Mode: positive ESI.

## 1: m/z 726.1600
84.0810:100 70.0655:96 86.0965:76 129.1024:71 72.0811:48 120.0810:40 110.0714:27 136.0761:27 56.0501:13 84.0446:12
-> No formula scored well. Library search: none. Eluted at 122 s.

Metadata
Instrument: Q Exactive
Study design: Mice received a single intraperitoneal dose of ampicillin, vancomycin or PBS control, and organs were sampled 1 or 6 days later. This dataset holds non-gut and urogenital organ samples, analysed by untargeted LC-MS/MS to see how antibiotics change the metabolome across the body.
Sample metadata: run type: blank
Dataset: ABX 3D Mouse Plates 22-28
MassIVE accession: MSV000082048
